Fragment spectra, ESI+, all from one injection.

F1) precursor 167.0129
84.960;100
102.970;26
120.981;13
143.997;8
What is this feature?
Likely inorganic or metal-containing ion. (p = 0.80). Eluted at 160 s.

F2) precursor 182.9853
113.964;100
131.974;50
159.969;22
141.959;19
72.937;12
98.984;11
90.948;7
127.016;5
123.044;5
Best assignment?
Likely inorganic or metal-containing ion. (p = 0.80). Eluted at 160 s.

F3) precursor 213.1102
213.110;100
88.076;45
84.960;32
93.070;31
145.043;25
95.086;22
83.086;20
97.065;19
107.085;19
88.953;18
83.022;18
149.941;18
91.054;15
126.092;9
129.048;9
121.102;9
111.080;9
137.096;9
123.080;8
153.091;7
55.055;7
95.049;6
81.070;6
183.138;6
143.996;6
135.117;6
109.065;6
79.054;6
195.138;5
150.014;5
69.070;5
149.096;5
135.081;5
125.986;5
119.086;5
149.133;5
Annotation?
Ion formula probably C9H18NaO4+. The call may need more than this one scan. Eluted at 160 s.

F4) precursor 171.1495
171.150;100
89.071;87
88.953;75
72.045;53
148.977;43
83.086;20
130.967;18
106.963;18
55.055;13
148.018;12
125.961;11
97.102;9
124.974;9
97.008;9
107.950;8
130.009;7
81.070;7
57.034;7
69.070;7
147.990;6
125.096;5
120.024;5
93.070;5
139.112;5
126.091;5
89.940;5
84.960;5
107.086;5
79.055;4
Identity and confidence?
The ion is C9H19N2O+. Eluted at 161 s.

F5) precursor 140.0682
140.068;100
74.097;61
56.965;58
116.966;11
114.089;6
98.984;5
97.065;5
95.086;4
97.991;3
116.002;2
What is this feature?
Formula: undetermined. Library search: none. Eluted at 159 s.

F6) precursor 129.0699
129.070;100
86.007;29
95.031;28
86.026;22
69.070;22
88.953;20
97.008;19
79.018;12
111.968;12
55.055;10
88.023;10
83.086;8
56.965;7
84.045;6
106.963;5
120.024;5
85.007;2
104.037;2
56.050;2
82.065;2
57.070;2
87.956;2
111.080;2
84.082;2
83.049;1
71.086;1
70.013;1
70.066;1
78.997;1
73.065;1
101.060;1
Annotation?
Ion formula probably C10H9+. Eluted at 157 s.

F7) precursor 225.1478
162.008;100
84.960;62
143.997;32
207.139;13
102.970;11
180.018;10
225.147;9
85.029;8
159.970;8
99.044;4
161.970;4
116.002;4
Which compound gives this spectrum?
Ion formula probably C13H21O3+. A better scan would help confirm this. Much of the strong signal is not assigned to this ion. Eluted at 158 s.

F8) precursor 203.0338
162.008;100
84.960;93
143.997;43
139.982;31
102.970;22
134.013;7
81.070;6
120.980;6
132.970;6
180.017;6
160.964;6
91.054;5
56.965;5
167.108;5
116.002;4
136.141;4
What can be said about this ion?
Probably not a sample metabolite as such: calcium adduct ion, CaC5H11N2O4+. (p = 0.66). Eluted at 158 s.

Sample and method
Source: Homo sapiens
Mass spectrometer: Q Exactive
Study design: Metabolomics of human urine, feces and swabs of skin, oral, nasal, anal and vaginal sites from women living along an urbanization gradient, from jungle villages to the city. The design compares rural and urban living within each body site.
Method: C18 positive ESI, Q Exactive
Run type: standard
Material: standard mix of compounds
Project: Amerindians UrbanizationGradient
Keywords: feces, urine, skin, urban
Repository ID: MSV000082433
